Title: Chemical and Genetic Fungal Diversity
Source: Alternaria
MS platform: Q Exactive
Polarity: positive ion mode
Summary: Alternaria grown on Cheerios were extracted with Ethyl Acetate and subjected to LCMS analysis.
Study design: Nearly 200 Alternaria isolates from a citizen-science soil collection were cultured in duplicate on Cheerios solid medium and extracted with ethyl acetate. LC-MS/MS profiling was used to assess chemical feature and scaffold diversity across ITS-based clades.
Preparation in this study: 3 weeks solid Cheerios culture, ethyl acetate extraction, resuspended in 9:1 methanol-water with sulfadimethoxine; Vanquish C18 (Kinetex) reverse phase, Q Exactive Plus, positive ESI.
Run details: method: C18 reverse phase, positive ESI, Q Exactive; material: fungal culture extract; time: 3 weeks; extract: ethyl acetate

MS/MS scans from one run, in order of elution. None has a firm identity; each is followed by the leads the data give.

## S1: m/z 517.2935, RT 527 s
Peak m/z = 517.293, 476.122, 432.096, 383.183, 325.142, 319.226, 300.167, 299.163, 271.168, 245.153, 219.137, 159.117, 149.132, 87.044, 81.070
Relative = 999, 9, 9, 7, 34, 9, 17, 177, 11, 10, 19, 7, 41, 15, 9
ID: By mass alone: 149.132 C11H17+, 87.044 C4H7O2+, 81.070 C6H9+. Formula candidates: C33H41O5+, score 0.62.

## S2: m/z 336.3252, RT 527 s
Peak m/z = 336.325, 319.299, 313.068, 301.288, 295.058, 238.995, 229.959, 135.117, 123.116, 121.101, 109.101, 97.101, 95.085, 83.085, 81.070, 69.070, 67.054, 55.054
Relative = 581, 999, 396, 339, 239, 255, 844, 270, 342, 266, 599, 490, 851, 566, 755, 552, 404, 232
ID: Losses from the precursor: NH3 to 319.299, H2O + NH3 to 301.288. A weak lead: FA 22:2 amide, C22H41NO, [M+H]+.

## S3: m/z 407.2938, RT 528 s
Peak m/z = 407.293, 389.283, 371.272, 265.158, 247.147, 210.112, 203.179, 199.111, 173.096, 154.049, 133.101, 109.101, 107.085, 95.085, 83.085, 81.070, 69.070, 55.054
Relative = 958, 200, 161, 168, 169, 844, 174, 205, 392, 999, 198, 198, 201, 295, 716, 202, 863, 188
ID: Losses from the precursor: H2O to 389.283, 2 H2O to 371.272. Tentative composition C28H39O2+. A better scan would help confirm this.

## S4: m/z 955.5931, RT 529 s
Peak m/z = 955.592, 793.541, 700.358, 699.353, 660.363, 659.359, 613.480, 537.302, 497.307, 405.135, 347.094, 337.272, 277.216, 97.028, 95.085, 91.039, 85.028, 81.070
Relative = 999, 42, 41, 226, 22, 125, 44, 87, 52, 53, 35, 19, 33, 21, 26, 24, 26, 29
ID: Losses from the precursor: C6H10O5 to 793.541. By mass alone: 97.028 C5H5O2+, 95.085 C7H11+, 91.039 C3H7O3+, 85.028 C4H5O2+, 81.070 C6H9+.

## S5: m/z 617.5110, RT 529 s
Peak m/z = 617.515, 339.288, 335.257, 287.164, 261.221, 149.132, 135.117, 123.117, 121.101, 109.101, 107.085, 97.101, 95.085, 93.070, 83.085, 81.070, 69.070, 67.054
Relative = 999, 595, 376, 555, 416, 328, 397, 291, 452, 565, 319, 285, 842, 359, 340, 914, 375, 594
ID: Tentative composition C39H69O5+.

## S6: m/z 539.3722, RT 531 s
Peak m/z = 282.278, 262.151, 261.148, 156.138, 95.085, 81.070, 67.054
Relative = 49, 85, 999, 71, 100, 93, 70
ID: Tentative composition C34H51O5+.

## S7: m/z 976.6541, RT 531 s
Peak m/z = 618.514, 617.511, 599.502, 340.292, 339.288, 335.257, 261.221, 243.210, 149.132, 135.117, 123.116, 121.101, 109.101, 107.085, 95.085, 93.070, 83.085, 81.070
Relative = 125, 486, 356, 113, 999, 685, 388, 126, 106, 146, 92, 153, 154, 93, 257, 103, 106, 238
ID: By mass alone: 135.117 C10H15+, 121.101 C9H13+, 109.101 C8H13+, 95.085 C7H11+, 81.070 C6H9+.

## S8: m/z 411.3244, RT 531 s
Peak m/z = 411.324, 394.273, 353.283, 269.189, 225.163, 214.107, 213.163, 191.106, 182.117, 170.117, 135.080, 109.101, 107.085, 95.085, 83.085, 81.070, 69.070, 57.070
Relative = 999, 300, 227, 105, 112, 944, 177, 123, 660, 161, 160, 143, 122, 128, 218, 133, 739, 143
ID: Ion formula C28H43O2+; adduct and structure open. A better scan would help confirm this.

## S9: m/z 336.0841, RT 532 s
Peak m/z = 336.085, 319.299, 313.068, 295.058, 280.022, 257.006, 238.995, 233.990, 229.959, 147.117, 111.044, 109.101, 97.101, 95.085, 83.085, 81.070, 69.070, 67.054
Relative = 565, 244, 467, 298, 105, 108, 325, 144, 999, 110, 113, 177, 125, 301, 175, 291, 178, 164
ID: Losses from the precursor: C4H8 to 280.022. By mass alone: 109.101 C8H13+, 95.085 C7H11+, 83.085 C6H11+, 81.070 C6H9+, 69.070 C5H9+.

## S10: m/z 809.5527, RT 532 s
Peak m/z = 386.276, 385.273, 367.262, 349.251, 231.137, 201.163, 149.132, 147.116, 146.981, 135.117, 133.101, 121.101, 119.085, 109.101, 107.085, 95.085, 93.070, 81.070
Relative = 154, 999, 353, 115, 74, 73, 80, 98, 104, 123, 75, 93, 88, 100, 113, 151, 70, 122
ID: By mass alone: 135.117 C10H15+, 109.101 C8H13+, 107.085 C8H11+, 95.085 C7H11+, 81.070 C6H9+.

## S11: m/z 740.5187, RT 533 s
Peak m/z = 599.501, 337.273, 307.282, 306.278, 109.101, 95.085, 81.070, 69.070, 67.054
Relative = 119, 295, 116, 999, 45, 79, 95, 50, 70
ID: Losses from the precursor: C2H8NO4P to 599.501. Tentatively LNAPE 18:2/N-18:2, CCCCCC=CCC=CCCCCCCCC(=O)NCCOP(=O)(O)OCC(O)COC(=O)CCCCCCCC=CCC=CCCCCC or a related isomer (C41H74NO8P, [M+H]+). Class: Glycerophospholipids.
Structure candidates for C41H74NO8P [M+H]+, most likely first: 62% LNAPE 18:2/N-18:2, CCCCCC=CCC=CCCCCCCCC(=O)NCCOP(=O)(O)OCC(O)COC(=O)CCCCCCCC=CCC=CCCCCC | 38% none of these

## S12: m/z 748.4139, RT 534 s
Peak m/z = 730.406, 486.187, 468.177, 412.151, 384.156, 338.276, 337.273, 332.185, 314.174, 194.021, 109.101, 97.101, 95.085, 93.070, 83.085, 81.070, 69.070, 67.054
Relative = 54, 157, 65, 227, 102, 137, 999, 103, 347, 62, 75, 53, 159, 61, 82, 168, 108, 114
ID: By mass alone: 95.085 C7H11+, 83.085 C6H11+, 81.070 C6H9+, 69.070 C5H9+, 67.054 C5H7+. Formula candidates: C40H59N3NaO9+, score 0.22.

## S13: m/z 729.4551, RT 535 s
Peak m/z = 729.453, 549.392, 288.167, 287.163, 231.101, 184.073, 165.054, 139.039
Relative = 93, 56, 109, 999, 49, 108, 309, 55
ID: By mass alone: 139.039 C7H7O3+. Formula candidates: C42H65O10+, score 0.82. The first would be C42H64O10 as [M+H]+.

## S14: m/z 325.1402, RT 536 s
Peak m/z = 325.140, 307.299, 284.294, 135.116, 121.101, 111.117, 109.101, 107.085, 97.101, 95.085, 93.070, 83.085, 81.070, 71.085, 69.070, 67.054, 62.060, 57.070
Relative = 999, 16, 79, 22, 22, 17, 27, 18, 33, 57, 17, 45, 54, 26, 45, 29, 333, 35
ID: Ion formula C18H22NaO4+; adduct and structure open. This ion alone may not settle the call.

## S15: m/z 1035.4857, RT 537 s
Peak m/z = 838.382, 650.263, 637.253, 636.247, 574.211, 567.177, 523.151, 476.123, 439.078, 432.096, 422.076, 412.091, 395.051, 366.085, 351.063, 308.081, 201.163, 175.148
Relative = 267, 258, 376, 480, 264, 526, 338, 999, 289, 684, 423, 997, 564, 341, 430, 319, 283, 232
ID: Not annotated.

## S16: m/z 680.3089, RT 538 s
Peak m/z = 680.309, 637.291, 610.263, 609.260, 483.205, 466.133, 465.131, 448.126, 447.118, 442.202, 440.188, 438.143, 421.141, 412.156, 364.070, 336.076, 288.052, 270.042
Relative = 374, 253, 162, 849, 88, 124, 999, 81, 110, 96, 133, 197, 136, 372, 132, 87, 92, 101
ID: Not annotated.

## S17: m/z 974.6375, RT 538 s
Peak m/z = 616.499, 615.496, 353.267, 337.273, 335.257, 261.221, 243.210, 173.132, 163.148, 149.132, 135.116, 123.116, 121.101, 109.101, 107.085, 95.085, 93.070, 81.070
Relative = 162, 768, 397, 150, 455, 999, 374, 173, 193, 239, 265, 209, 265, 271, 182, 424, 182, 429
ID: By mass alone: 135.116 C10H15+, 121.101 C9H13+, 109.101 C8H13+, 95.085 C7H11+, 81.070 C6H9+.

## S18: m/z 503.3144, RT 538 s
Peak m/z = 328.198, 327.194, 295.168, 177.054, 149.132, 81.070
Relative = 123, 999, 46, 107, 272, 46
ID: By mass alone: 149.132 C11H17+. Formula candidates: C33H43O4+, score 0.85.

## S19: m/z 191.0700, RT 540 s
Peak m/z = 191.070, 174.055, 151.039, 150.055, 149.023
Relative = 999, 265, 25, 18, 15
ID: Probably not a sample metabolite as such: calcium adduct ion, CaC5H15N2O3+. A better scan would help confirm this.

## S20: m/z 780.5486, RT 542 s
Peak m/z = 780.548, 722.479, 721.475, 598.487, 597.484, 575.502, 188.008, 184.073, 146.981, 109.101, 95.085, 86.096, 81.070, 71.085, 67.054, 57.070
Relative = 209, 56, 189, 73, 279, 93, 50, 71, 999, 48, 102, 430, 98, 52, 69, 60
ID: Losses from the precursor: C3H9N to 721.475. Likely formula C42H80NO8P ([M+Na]+, ion C42H80NNaO8P+). Class: Glycerophospholipids.

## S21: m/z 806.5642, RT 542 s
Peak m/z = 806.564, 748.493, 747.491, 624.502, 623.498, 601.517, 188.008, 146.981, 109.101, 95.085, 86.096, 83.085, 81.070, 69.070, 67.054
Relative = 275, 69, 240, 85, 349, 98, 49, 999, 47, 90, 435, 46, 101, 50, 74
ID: Losses from the precursor: C3H9N to 747.491. Likely formula C44H82NO8P ([M+Na]+, ion C44H82NNaO8P+). Class: Glycerophospholipids.

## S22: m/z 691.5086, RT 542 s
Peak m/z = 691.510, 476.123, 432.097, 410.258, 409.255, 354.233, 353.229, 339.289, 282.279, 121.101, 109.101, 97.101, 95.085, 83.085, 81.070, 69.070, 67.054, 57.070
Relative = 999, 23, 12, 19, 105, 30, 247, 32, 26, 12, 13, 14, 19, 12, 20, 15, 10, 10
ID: By mass alone: 109.101 C8H13+, 97.101 C7H13+, 95.085 C7H11+, 81.070 C6H9+, 69.070 C5H9+.

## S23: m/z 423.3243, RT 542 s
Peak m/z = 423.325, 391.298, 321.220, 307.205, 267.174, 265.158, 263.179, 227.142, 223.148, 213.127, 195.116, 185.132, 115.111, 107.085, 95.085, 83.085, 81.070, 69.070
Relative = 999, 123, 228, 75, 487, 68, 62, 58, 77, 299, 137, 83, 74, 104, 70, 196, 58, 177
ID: Losses from the precursor: CH4O to 391.298. Tentative composition C29H43O2+.

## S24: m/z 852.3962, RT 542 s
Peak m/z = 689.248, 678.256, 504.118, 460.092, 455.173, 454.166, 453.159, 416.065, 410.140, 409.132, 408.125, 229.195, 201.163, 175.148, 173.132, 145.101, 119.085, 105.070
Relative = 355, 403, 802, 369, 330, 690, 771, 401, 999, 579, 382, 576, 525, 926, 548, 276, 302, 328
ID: By mass alone: 173.132 C13H17+, 145.101 C11H13+, 119.085 C9H11+, 105.070 C8H9+.

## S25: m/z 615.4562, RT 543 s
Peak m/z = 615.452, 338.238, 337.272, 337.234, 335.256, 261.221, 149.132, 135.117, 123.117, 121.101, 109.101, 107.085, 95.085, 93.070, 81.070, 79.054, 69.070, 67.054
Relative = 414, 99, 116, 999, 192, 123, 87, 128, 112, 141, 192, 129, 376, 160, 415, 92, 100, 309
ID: Tentative composition C36H64NaO6+. A better scan would help confirm this.
